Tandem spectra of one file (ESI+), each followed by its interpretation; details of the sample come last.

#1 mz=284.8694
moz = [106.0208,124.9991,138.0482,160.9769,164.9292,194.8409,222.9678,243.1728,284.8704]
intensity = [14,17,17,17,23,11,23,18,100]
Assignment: Likely inorganic or metal-containing ion. A better scan would help confirm this. Retention 16 s.

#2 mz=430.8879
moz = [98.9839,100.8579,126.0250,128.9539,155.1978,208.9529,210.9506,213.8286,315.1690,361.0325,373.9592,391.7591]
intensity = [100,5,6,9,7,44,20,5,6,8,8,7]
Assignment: Likely inorganic or metal-containing ion. Retention 23 s.

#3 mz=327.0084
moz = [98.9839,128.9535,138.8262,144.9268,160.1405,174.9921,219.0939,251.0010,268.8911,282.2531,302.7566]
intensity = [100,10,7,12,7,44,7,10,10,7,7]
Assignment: Tentatively Tris(1-chloro-2-propyl)phosphate, CC(CCl)OP(=O)(OC(C)CCl)OC(C)CCl (C9H18Cl3O4P, [M+H]+). Likely class: Organic phosphoric acids and derivatives. Retention 37 s.
Ranked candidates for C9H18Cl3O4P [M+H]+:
  Tris(1-chloro-2-propyl)phosphate, CC(CCl)OP(=O)(OC(C)CCl)OC(C)CCl (57%)
  Tris(2-chloropropyl) phosphate, CC(Cl)COP(=O)(OCC(C)Cl)OCC(C)Cl (27%)
  something else (16%)

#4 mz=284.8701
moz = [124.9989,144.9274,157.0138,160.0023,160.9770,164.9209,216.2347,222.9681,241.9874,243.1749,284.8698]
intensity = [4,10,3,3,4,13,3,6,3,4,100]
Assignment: Likely inorganic or metal-containing ion. A better scan would help confirm this. Retention 74 s.

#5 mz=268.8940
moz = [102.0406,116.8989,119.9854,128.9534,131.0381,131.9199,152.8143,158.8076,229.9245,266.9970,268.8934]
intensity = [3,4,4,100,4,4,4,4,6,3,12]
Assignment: Likely inorganic or metal-containing ion. Retention 93 s.

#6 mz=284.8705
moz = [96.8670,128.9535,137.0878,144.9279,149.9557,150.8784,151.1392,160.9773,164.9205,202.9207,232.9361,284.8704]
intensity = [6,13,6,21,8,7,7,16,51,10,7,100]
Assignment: Likely inorganic or metal-containing ion. Retention 137 s.

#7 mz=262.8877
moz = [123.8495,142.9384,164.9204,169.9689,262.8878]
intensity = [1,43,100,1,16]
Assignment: Likely inorganic or metal-containing ion. Retention 150 s.

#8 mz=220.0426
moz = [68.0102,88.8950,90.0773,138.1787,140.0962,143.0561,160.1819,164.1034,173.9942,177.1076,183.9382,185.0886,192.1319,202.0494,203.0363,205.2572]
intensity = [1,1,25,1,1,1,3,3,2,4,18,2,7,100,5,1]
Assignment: Ion formula probably C11H10NO2S+. A better scan would help confirm this. Some main peaks are unassigned, so the spectrum may be mixed. Retention 172 s.

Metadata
Sample origin: Homo sapiens
Acquired on: LTQ Orbitrap Velos
Material: primary lung fibroblasts
Time: 24 h
Method: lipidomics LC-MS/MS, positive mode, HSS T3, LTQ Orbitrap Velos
Treatment: icMERS-CoV infection
Title: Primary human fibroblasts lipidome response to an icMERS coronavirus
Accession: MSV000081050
